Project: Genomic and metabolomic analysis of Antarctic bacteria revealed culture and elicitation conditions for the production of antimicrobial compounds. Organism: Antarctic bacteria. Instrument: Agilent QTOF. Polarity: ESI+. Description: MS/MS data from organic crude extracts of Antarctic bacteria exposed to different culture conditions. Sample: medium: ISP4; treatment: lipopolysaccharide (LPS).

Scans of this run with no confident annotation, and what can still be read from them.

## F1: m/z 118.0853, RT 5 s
55.9357 22
58.0638 100 C3H8N+
71.9297 17
Assignment: The ion is C5H12NO2+.

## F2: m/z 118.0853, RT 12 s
52.0178 40 C3H2N+
56.8343 5
58.0651 100 C3H8N+
60.9825 65
Assignment: The ion is C5H12NO2+.

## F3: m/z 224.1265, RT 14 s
51.0229 30 C4H3+
51.9384 21
52.9503 3
54.0444 7
56.9623 23
77.0384 72 C6H5+
78.0396 5
91.0541 100 C7H7+
92.0563 8
121.9052 2
150.0511 6
Assignment: The ion is C12H18NO3+. A better scan would help confirm this.

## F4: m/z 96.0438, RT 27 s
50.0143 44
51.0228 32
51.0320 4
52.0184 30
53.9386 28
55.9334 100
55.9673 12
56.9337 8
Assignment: Tentative composition C5H6NO+. Much of the strong signal is not assigned to this ion.

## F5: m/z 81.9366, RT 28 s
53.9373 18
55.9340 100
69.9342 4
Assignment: Reads as inorganic or metal-containing ion.

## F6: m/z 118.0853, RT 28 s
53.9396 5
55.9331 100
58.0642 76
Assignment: Tentative composition C5H12NO2+. Much of the strong signal is not assigned to this ion.

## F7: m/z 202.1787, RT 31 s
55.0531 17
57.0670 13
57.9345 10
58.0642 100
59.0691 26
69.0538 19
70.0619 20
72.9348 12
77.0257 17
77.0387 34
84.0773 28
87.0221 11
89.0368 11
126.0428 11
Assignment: Tentative composition C11H24NO2+.

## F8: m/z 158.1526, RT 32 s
51.0223 11 C4H3+
55.9335 40
58.0647 100 C3H8N+
58.9919 5
63.0217 53
72.9339 7
77.0358 3
91.0547 9
104.0460 15
Assignment: Tentative composition C9H20NO+. A better scan would help confirm this.

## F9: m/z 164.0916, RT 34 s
51.0241 8 C4H3+
52.0173 7 C3H2N+
53.0115 10
53.0258 22
65.0128 47 C3HN2+
65.0434 6
66.0216 100
67.0264 33
70.0517 7
77.0139 15 C4HN2+
80.0348 11
81.0220 10
94.0369 22
126.8876 7
Assignment: Likely 6-dimethylaminopurine, CN(C)c1ncnc2nc[nH]c12 (C7H9N5, [M+H]+). A better scan would help confirm this.
Chance of each structure for C7H9N5 [M+H]+: 6-dimethylaminopurine, CN(C)c1ncnc2nc[nH]c12 (0.75); N,N-dimethylpurin-4-amine, CN(C)C12N=CN=CC1=NC=N2 (0.03); other (0.22)

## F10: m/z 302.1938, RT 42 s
53.0369 17 C4H5+
55.0535 77 C4H7+
58.0646 62 C3H8N+
66.0399 14
67.0538 30 C5H7+
69.0672 17
79.0515 99
81.0689 100 C6H9+
82.0635 45 C5H8N+
84.0796 65 C5H10N+
84.9516 20
93.0654 15
102.0973 36
104.9586 14
Assignment: Likely formula C15H27NO5 ([M+H]+, ion C15H28NO5+).
Chance of each structure for C15H27NO5 [M+H]+: CC1(C)CC(OC(=O)CCC(=O)O)CC(C)(C)N1CCO (0.11); CC1(C)CC(O)CC(C)(C)N1CCOC(=O)CCC(=O)O (0.04); other (0.85)

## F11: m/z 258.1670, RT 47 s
55.0188 7 C3H3O+
56.9423 12
58.0645 100 C3H8N+
59.0672 18
67.0527 13 C5H7+
68.0492 17 C4H6N+
77.0352 5
84.0808 7 C5H10N+
86.0564 12
91.0587 7
119.0859 6 C9H11+
Assignment: Tentative composition C13H24NO4+. A better scan would help confirm this.

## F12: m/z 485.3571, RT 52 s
57.0694 13 C4H9+
58.0633 16 C3H8N+
67.0548 15 C5H7+
81.0683 30 C6H9+
82.0646 9 C5H8N+
84.0806 70 C5H10N+
85.0650 15 C5H9O+
95.0829 8
96.9984 6
101.0244 6 C4H5O3+
102.0898 100 C5H12NO+
123.1177 6 C9H15+
145.0467 6
202.1019 6
Assignment: Likely formula C26H48N2O6 ([M+H]+, ion C26H49N2O6+).
Chance of each structure for C26H48N2O6 [M+H]+: CC1(C)CC(OC(=O)CCC(=O)OC2CC(C)(C)N(CCO)C(C)(C)C2)CC(C)(C)N1CCO (0.28); CC1(C)CC(OC(=O)CCCCCCC(=O)OC2CC(C)(C)N(O)C(C)(C)C2)CC(C)(C)N1O (0.04); CC1(C)CC(C(CC(=O)O)(C(=O)O)C2CC(C)(C)N(CCO)C(C)(C)C2)CC(C)(C)N1CCO (0.03); CC(O)N1C(C)(C)CC(OC(=O)CCC(=O)OC2CC(C)(C)N(C(C)O)C(C)(C)C2)CC1(C)C (0.03); other (0.62)

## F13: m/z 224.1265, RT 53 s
51.0223 100 C4H3+
53.0356 20
56.0498 17 C3H6N+
60.9843 33
65.0365 24
68.0448 11
75.0160 14
77.0382 71 C6H5+
102.0482 17
115.0569 4
132.8985 27
Assignment: The ion is C12H18NO3+. A better scan would help confirm this.

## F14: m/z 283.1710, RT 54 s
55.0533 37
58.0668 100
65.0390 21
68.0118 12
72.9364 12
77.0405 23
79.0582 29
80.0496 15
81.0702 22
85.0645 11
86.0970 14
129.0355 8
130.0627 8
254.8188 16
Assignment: Small ions: 86.0970 C5H12N+, 81.0702 C6H9+, 80.0496 C5H6N+, 68.0118 C3H2NO+, 65.0390 C5H5+, 55.0533 C4H7+. No formula scored well. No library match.

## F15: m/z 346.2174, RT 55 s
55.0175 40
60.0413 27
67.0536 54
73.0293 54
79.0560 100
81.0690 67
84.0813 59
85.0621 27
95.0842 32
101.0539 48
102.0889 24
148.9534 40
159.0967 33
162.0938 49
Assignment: Small ions: 84.0813 C5H10N+, 73.0293 C3H5O2+, 55.0175 C3H3O+. Commonly read as 84.0813 (lysine or pipecolate immonium), though other structures fit. No formula scored well. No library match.

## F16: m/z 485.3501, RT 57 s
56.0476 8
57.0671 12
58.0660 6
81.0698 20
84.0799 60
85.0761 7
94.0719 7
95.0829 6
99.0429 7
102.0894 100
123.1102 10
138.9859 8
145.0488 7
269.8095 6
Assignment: Small ions: 85.0761 C4H9N2+, 84.0799 C5H10N+, 81.0698 C6H9+, 58.0660 C3H8N+. Commonly read as 84.0799 (lysine or pipecolate immonium), though other structures fit. No formula scored well. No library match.

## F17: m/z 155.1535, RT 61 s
53.0387 36 C4H5+
55.0550 31 C4H7+
56.9621 11
57.0444 100 C2H5N2+
74.0144 61
89.0365 19
116.0879 10
Assignment: Likely formula C9H18N2 ([M+H]+, ion C9H19N2+).

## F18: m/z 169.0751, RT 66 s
51.0209 26
52.0314 13
62.0144 30
63.0223 100 C5H3+
65.0379 55 C5H5+
74.0129 15
75.0207 23
87.0239 15
88.0303 24
89.0373 74 C7H5+
113.0355 21
114.0437 27
115.0526 31 C9H7+
140.0441 24
Assignment: [M+H]+ of C11H8N2; best candidate, uncertain: Norharman, c1ccc2c(c1)[nH]c1cnccc12.
Chance of each structure for C11H8N2 [M+H]+: Norharman, c1ccc2c(c1)[nH]c1cnccc12 (0.53); C1=Cc2c[nH]c3cccc(c23)C=N1 (0.04); other (0.43)

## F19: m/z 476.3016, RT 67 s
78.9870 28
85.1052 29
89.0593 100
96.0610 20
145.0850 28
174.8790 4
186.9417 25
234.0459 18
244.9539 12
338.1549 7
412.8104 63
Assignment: Tentative composition C20H46NO11+. A better scan would help confirm this. Much of the strong signal is not assigned to this ion.

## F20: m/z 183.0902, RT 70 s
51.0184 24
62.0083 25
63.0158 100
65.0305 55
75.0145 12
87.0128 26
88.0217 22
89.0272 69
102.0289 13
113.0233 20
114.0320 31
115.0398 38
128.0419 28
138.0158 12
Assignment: The ion is C12H11N2+. A better scan would help confirm this. Much of the strong signal is not assigned to this ion.

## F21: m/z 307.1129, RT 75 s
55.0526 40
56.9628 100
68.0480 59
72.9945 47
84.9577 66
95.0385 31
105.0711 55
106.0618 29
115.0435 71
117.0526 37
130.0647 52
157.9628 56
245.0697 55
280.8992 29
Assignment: Small ions: 117.0526 C5H9O3+, 55.0526 C4H7+. No formula scored well. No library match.

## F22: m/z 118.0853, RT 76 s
50.0140 78
51.0225 69 C4H3+
55.9330 20
56.0473 18
58.0641 100 C3H8N+
59.9305 18
60.9821 20
61.0034 35
62.0153 38
63.0208 6
63.9326 12
65.9301 7
66.0214 46
90.9007 16
Assignment: The ion is C5H12NO2+. A better scan would help confirm this.

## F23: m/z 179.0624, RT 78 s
50.0138 21
52.0300 36
63.0218 48 C5H3+
68.9774 100
69.9834 64
76.0148 21
81.9853 35
82.9965 21
91.0406 35
92.9796 21
94.9936 62 C5H3S+
108.0013 38
109.0083 29
122.0023 31
Assignment: Tentative composition C9H11N2S+.

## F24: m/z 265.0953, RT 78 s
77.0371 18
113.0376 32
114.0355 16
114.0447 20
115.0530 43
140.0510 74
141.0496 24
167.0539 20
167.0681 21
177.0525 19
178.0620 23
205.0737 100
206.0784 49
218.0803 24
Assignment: The ion is C16H13N2O2+. A better scan would help confirm this. Much of the strong signal is not assigned to this ion.

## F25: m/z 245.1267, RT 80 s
54.0314 5
57.0195 4
69.0421 16
70.0643 100 C4H8N+
71.0666 11
77.0384 5 C6H5+
79.0534 8 C6H7+
80.0461 12
81.0446 5 C4H5N2+
92.0546 7
96.0373 5
103.0530 28 C8H7+
129.0653 4 C5H9N2O2+
153.0567 6
Assignment: [M+H]+ of C14H16N2O2; a weak lead is cyclo(L-Phe-D-Pro), O=C1NC(Cc2ccccc2)C(=O)N2CCCC12 or something close to it.
Chance of each structure for C14H16N2O2 [M+H]+: cyclo(L-Phe-D-Pro), O=C1NC(Cc2ccccc2)C(=O)N2CCCC12 (0.65); other (0.35)

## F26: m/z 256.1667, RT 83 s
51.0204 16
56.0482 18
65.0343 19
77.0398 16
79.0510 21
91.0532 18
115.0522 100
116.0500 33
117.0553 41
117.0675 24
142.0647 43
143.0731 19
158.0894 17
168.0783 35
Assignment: Tentative composition C17H22NO+. A better scan would help confirm this. Much of the strong signal is not assigned to this ion.

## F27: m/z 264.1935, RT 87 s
51.0242 13 C4H3+
65.0377 70 C5H5+
77.0381 95 C6H5+
79.0531 20 C6H7+
91.0569 16
92.0499 41 C6H6N+
93.0565 27
106.0640 100 C7H8N+
107.0714 72
115.0514 17
118.0650 15 C8H8N+
119.0723 37
120.0809 25 C8H10N+
131.0775 11
Assignment: Tentative composition C16H26NO2+.

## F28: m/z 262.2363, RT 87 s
55.0553 13 C4H7+
77.0379 38 C6H5+
78.0350 10
79.0512 16
91.0557 10
93.0559 19 C3H9O3+
106.0632 100
107.0714 42 C4H11O3+
119.0704 31 C5H11O3+
120.0786 68
132.0800 12
173.1187 11
205.0723 10
218.0815 10
Assignment: The ion is C14H32NO3+. A better scan would help confirm this.

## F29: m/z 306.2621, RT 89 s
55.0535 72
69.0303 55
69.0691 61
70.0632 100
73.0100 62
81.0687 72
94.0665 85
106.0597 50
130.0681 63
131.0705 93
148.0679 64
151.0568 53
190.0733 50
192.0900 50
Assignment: Tentative composition C16H36NO4+. A better scan would help confirm this. Much of the strong signal is not assigned to this ion.
